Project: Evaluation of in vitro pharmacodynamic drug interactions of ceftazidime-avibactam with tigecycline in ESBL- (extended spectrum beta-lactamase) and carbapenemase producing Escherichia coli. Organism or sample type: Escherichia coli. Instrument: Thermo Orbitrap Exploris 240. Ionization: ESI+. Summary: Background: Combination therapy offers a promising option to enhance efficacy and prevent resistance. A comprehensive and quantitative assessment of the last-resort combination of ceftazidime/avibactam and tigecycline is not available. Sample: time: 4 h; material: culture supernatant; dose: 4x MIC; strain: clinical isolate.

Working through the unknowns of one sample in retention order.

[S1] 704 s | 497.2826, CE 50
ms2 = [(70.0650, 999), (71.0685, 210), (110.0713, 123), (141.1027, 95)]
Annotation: Tentatively Enterostatin, CC(N)C(=O)N1CCCC1C(=O)NCC(=O)N1CCCC1C(=O)NC(CCCNC(=N)N)C(=O)O or a related isomer (C21H36N8O6, [M+H]+). Likely class: Polypeptides. A better scan would help confirm this.
Candidates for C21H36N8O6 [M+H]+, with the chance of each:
- Enterostatin, CC(N)C(=O)N1CCCC1C(=O)NCC(=O)N1CCCC1C(=O)NC(CCCNC(=N)N)C(=O)O, p=0.58
- CC(NC(=O)C1CCCN1)C(=O)NCC(=O)N1CCCC1C(=O)NC(CCCNC(=N)N)C(=O)O (in silico), p=0.03
- none of these, p=0.39
Peaks:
- 141.1027: C7H13N2O+
- 110.0713: C5H8N3+
- 70.0650: C4H8N+

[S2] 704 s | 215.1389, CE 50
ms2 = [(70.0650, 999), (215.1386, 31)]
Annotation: [M+H]+ of C10H18N2O3; probably H-Pro-Val-OH, CC(C)C(NC(=O)C1CCCN1)C(=O)O or a near isomer. Likely class: Carboxylic acids and derivatives.
Candidates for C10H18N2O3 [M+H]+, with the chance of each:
- H-Pro-Val-OH, CC(C)C(NC(=O)C1CCCN1)C(=O)O, p=0.78
- none of these, p=0.22
Peaks:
- 215.1386: C10H19N2O3+ precursor
- 70.0650: C4H8N+

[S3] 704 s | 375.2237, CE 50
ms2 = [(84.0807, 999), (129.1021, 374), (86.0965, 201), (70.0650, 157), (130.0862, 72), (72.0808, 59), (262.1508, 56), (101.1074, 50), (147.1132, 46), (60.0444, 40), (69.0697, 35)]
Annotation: Likely formula C16H30N4O6 ([M+H]+, ion C16H31N4O6+).
Candidates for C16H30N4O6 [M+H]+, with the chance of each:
- isoleucylaspartyllysine, CCC(C)C(N)C(=O)NC(CC(=O)O)C(=O)NC(CCCCN)C(=O)O, p=0.24
- leucylaspartyllysine, CC(C)CC(N)C(=O)NC(CC(=O)O)C(=O)NC(CCCCN)C(=O)O, p=0.07
- none of these, p=0.69
Peaks:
- 147.1132: C6H15N2O2+
- 130.0862: C6H12NO2+
- 129.1021: C6H13N2O+
- 101.1074: C5H13N2+
- 86.0965: C5H12N+
- 84.0807: C5H10N+
- 72.0808: C4H10N+
- 70.0650: C4H8N+

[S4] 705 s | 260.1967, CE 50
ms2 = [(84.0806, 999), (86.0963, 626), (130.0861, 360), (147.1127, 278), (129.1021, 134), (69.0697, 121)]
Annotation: Tentatively H-Lys-Leu-OH, CC(C)CC(NC(=O)C(N)CCCCN)C(=O)O or a related isomer (C12H25N3O3, [M+H]+). Likely class: Carboxylic acids and derivatives.
Candidates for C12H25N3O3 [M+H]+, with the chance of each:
- H-Lys-Leu-OH, CC(C)CC(NC(=O)C(N)CCCCN)C(=O)O, p=0.56
- Lysyl-Isoleucine, CCC(C)C(NC(=O)C(N)CCCCN)C(=O)O, p=0.04
- none of these, p=0.40
Peaks:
- 147.1127: C6H15N2O2+
- 130.0861: C6H12NO2+
- 129.1021: C6H13N2O+
- 86.0963: C5H12N+
- 84.0806: C5H10N+
- 69.0697: C5H9+

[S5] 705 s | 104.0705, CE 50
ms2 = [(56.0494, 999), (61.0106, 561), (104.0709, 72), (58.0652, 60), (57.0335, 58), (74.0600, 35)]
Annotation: Likely formula C4H9NO2 ([M+H]+, ion C4H10NO2+).
Candidates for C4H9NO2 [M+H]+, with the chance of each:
- (3-aminooxetan-3-yl)methanol, NC1(CO)COC1, p=0.11
- none of these, p=0.89
Peaks:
- 104.0709: C4H10NO2+ precursor
- 58.0652: C3H8N+
- 57.0335: C3H5O+
- 56.0494: C3H6N+

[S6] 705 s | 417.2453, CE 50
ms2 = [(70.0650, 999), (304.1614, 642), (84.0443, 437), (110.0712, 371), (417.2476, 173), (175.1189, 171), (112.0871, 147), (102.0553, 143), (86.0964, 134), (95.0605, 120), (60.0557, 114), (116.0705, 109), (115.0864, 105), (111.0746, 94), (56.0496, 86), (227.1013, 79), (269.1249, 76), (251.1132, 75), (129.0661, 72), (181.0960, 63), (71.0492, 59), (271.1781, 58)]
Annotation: Tentatively Glu-Arg-Leu, CC(C)CC(NC(=O)C(CCCN=C(N)N)NC(=O)C(N)CCC(=O)O)C(=O)O or a related isomer (C17H32N6O6, [M+H]+).
Peaks:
- 417.2476: C17H33N6O6+ precursor
- 304.1614: C11H22N5O5+
- 269.1249: C11H17N4O4+
- 175.1189: C6H15N4O2+
- 129.0661: C5H9N2O2+
- 116.0705: C5H10NO2+
- 115.0864: C5H11N2O+
- 112.0871: C5H10N3+
- 110.0712: C5H8N3+
- 102.0553: C4H8NO2+
- 95.0605: C5H7N2+
- 86.0964: C5H12N+
- 84.0443: C4H6NO+
- 71.0492: C4H7O+
- 70.0650: C4H8N+
- 56.0496: C3H6N+

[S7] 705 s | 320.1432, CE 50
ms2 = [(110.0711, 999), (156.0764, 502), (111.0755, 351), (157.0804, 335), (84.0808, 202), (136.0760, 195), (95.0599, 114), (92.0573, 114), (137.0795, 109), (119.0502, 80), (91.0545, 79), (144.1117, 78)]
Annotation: [M+H]+ of C15H18N4O4; probably YH dipeptide, NC(Cc1ccc(O)cc1)C(=O)NC(Cc1cnc[nH]1)C(=O)O or a near isomer. Likely class: Carboxylic acids and derivatives. What was isolated is the M+1 isotope of that ion.

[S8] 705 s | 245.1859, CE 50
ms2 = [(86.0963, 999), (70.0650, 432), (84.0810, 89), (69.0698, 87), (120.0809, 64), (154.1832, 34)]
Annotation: Tentatively H-Leu-Ile-OH, CCC(C)C(NC(=O)C(N)CC(C)C)C(=O)O or a related isomer (C12H24N2O3, [M+H]+). Likely class: Carboxylic acids and derivatives.
Peaks:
- 120.0809: C8H10N+
- 86.0963: C5H12N+
- 84.0810: C5H10N+
- 70.0650: C4H8N+
- 69.0698: C5H9+

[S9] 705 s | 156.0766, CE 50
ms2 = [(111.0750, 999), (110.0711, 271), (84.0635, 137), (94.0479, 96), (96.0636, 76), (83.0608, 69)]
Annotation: Composition C6H10N3O2+; not identified further. Some main peaks are unassigned, so the spectrum may be mixed.

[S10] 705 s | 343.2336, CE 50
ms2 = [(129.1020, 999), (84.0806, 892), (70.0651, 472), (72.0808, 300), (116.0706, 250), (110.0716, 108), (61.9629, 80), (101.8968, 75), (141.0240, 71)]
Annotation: Tentatively Lys-Val-Pro, CC(C)C(NC(=O)C(N)CCCCN)C(=O)N1CCCC1C(=O)O or a related isomer (C16H30N4O4, [M+H]+). Likely class: Carboxylic acids and derivatives.
Candidates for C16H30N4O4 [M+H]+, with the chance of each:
- Lys-Val-Pro, CC(C)C(NC(=O)C(N)CCCCN)C(=O)N1CCCC1C(=O)O, p=0.38
- Val-Lys-Pro, CC(C)C(N)C(=O)NC(CCCCN)C(=O)N1CCCC1C(=O)O, p=0.03
- none of these, p=0.59
Peaks:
- 129.1020: C6H13N2O+
- 116.0706: C5H10NO2+
- 110.0716: C5H8N3+
- 84.0806: C5H10N+
- 72.0808: C4H10N+
- 70.0651: C4H8N+

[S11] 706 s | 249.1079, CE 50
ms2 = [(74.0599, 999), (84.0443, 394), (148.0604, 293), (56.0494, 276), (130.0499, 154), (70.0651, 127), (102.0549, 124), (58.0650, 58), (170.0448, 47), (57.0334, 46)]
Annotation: [M+H]+ of C9H16N2O6; probably Thr-Glu, CC(O)C(N)C(=O)NC(CCC(=O)O)C(=O)O or a near isomer. Likely class: Carboxylic acids and derivatives.
Candidates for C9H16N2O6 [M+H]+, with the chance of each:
- Thr-Glu, CC(O)C(N)C(=O)NC(CCC(=O)O)C(=O)O, p=0.72
- none of these, p=0.28
Peaks:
- 170.0448: C7H8NO4+
- 148.0604: C5H10NO4+
- 130.0499: C5H8NO3+
- 102.0549: C4H8NO2+
- 84.0443: C4H6NO+
- 74.0599: C3H8NO+
- 70.0651: C4H8N+
- 58.0650: C3H8N+
- 57.0334: C3H5O+
- 56.0494: C3H6N+

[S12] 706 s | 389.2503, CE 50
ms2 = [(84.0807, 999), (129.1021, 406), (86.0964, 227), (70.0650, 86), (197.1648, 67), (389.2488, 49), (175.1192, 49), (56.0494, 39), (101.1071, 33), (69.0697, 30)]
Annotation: Tentatively Ile-Thr-Arg, CCC(C)C(N)C(=O)NC(C(=O)NC(CCCN=C(N)N)C(=O)O)C(C)O or a related isomer (C16H32N6O5, [M+H]+). Likely class: Polypeptides. A better scan would help confirm this. The spectrum may be mixed.
Candidates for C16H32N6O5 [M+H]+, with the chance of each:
- Ile-Thr-Arg, CCC(C)C(N)C(=O)NC(C(=O)NC(CCCN=C(N)N)C(=O)O)C(C)O, p=0.30
- leucylthreonylarginine, CC(C)CC(N)C(=O)NC(C(=O)NC(CCCN=C(N)N)C(=O)O)C(C)O, p=0.03
- none of these, p=0.67
Peaks:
- 389.2488: C16H33N6O5+ precursor
- 197.1648: C11H21N2O+
- 175.1192: C6H15N4O2+
- 129.1021: C6H13N2O+
- 86.0964: C5H12N+
- 84.0807: C5H10N+
- 70.0650: C4H8N+

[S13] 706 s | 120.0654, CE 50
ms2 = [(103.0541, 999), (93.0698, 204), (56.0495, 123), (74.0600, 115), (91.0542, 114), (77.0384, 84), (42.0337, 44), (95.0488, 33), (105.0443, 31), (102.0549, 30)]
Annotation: Likely formula C4H9NO3 ([M+H]+, ion C4H10NO3+). The spectrum may be mixed.

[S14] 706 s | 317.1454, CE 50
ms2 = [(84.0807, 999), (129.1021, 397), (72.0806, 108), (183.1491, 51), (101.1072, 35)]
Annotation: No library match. Ranked ion formulas (unconfirmed): C12H21N4O6+ (score 0.84, explains 94%). Top candidate: [M+H]+ of C12H20N4O6. If C12H21N4O6+: fragment formulas: 183.1491 C10H19N2O+, 129.1021 C6H13N2O+, 84.0807 C5H10N+, 72.0806 C4H10N+. The spectrum may be mixed.

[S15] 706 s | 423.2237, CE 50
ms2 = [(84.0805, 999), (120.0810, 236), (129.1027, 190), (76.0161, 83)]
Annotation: Tentatively Lys-Phe-Glu, NCCCCC(N)C(=O)NC(Cc1ccccc1)C(=O)NC(CCC(=O)O)C(=O)O or a related isomer (C20H30N4O6, [M+H]+). Likely class: Polypeptides.
Candidates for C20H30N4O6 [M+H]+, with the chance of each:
- Lys-Phe-Glu, NCCCCC(N)C(=O)NC(Cc1ccccc1)C(=O)NC(CCC(=O)O)C(=O)O, p=0.69
- none of these, p=0.31
Peaks:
- 129.1027: C6H13N2O+
- 120.0810: C8H10N+
- 84.0805: C5H10N+
